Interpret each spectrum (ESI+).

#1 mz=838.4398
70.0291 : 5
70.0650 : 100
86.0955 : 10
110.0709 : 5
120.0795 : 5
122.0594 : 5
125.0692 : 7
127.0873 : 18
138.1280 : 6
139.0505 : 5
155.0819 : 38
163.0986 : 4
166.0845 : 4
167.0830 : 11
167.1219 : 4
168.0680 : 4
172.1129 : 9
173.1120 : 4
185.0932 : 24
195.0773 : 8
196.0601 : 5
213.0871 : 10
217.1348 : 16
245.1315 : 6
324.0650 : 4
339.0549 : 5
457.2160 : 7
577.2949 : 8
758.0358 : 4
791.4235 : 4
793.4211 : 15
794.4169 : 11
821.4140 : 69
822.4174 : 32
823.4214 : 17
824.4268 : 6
Neutral losses: NH3 to 821.4140. By mass alone: 155.0819 C7H11N2O2+, 138.1280 C9H16N+, 127.0873 C6H11N2O+, 110.0709 C5H8N3+, 70.0650 C4H8N+. RT 11.3 min.

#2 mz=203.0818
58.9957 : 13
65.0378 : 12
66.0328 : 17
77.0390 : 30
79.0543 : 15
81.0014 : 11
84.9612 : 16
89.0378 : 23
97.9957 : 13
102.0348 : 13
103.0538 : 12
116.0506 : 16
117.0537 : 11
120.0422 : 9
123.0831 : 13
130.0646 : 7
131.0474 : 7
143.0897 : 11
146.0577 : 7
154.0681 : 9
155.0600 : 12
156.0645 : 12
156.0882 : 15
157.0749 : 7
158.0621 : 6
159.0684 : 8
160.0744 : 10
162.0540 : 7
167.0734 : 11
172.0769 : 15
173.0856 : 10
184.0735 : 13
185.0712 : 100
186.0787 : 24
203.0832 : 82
Neutral losses: H2O to 185.0712. Formula candidates: C11H11N2O2+ (37% of fragment height). Under C11H11N2O2+: main product ions: 185.0712 C11H9N2O+, 155.0600 C10H7N2+, 130.0646 C9H8N+, 103.0538 C8H7+, 102.0348 C7H4N+, 89.0378 C7H5+, 79.0543 C6H7+, 77.0390 C6H5+, 65.0378 C5H5+. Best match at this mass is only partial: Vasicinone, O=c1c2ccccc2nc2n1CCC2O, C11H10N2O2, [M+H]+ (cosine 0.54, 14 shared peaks). RT 11.3 min.

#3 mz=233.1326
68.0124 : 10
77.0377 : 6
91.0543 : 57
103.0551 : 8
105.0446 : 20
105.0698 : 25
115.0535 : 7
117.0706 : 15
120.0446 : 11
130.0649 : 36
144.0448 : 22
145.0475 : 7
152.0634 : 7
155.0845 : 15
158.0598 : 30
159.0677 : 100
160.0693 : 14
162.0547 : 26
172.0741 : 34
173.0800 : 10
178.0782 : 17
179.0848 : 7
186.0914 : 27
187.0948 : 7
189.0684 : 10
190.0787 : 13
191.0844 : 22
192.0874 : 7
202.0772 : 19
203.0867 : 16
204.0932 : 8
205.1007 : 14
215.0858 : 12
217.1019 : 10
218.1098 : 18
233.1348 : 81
Ion formula probably C18H17+. This scan alone may not settle the call. RT 11.3 min.

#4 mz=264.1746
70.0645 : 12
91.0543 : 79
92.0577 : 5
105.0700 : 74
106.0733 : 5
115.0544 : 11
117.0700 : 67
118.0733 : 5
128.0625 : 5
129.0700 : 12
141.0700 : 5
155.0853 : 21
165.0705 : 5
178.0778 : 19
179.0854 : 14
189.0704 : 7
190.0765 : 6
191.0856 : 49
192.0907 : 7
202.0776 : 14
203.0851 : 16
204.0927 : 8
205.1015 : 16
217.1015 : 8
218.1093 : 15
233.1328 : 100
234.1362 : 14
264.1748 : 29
[M+H]+ of C19H21N, probably Nortriptyline, CNCCC=C1c2ccccc2CCc2ccccc21. Class: Dibenzocycloheptenes. Estimated probability 0.73. RT 11.3 min.
Peaks: 70.0645 = C4H8N+ | 91.0543 = C7H7+ benzyl/tropylium | 105.0700 = C8H9+ | 115.0544 = C9H7+ | 117.0700 = C9H9+ | 129.0700 = C10H9+ | 141.0700 = C11H9+ | 155.0853 = C12H11+ | 165.0705 = C13H9+ | 178.0778 = C14H10+• | 179.0854 = C14H11+ | 191.0856 = C15H11+ | 205.1015 = C16H13+ from *C=C1c2ccccc2CCc2ccccc21 | 218.1093 = C17H14+• | 233.1328 = C18H17+ | 264.1748 = C19H22N+ (precursor)
Structure candidates for C19H21N [M+H]+, most likely first: Nortriptyline, CNCCC=C1c2ccccc2CCc2ccccc21, p=73% | none of these, p=27%

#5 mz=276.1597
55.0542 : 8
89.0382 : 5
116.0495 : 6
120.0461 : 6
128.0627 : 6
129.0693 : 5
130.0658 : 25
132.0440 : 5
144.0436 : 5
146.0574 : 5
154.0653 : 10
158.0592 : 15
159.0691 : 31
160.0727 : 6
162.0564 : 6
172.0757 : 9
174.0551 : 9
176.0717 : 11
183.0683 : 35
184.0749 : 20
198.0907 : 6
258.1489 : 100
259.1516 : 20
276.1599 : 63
C16H22NO3+; most likely C16H21NO3 as [M+H]+. No structure assigned. Estimated probability 0.82. RT 11.3 min.
Peaks: 55.0542 = C4H7+ | 89.0382 = C7H5+ | 116.0495 = C8H6N+ | 129.0693 = C10H9+ | 130.0658 = C9H8N+ | 132.0440 = C8H6NO+ | 144.0436 = C9H6NO+ | 158.0592 = C10H8NO+ | 172.0757 = C11H10NO+ | 174.0551 = C10H8NO2+ | 176.0717 = C10H10NO2+ | 198.0907 = C13H12NO+ | 258.1489 = C16H20NO2+ | 276.1599 = C16H22NO3+ (precursor)

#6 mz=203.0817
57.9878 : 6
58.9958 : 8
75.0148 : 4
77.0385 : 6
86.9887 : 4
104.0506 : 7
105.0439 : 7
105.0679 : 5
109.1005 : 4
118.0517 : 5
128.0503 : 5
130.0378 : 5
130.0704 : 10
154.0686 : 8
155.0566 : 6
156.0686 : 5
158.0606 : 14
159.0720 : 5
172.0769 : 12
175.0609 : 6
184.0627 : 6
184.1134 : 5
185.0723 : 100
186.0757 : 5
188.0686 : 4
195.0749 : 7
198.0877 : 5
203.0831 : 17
Composition C11H11N2O2+; not identified further. RT 11.3 min.

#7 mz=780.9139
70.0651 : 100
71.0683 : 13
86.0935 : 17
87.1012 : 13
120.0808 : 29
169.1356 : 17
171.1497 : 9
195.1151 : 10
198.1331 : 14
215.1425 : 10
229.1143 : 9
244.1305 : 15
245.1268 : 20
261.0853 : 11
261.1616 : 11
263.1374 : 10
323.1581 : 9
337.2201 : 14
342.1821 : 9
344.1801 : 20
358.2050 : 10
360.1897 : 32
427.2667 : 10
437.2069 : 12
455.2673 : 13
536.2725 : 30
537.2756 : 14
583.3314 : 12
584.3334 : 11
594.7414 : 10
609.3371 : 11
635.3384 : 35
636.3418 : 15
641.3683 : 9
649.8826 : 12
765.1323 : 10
By mass alone: 171.1497 C9H19N2O+, 120.0808 C8H10N+, 70.0651 C4H8N+. RT 11.3 min.

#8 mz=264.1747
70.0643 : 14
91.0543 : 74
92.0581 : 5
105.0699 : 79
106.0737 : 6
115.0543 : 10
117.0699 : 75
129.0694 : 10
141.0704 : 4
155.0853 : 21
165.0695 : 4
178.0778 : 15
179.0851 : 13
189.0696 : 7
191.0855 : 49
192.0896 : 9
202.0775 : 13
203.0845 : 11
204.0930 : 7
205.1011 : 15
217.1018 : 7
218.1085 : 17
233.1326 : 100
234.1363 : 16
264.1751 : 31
[M+H]+ of C19H21N, probably Nortriptyline, CNCCC=C1c2ccccc2CCc2ccccc21. Estimated probability 0.73. RT 11.3 min.
Peaks: 70.0643 = C4H8N+ | 91.0543 = C7H7+ benzyl/tropylium | 105.0699 = C8H9+ | 115.0543 = C9H7+ | 117.0699 = C9H9+ | 129.0694 = C10H9+ | 141.0704 = C11H9+ | 155.0853 = C12H11+ | 165.0695 = C13H9+ | 178.0778 = C14H10+• | 179.0851 = C14H11+ | 191.0855 = C15H11+ | 205.1011 = C16H13+ from *C=C1c2ccccc2CCc2ccccc21 | 218.1085 = C17H14+• | 233.1326 = C18H17+ | 264.1751 = C19H22N+ (precursor)
Structure candidates for C19H21N [M+H]+, most likely first: Nortriptyline, CNCCC=C1c2ccccc2CCc2ccccc21, p=73% | none of these, p=27%

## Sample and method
Organism or sample type: Pseudomonas aeruginosa
Mass spectrometer: timsTOF Pro
Study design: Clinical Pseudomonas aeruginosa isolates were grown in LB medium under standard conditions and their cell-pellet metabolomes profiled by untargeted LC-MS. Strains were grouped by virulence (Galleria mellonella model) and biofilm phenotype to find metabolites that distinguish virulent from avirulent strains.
Sample metadata: strain: isolate F2030; time: grown to OD600 about 2; material: bacterial cell pellet; extract: methanol; medium: LB medium; method: reversed-phase C18 LC-MS, ESI positive, timsTOF Pro
Data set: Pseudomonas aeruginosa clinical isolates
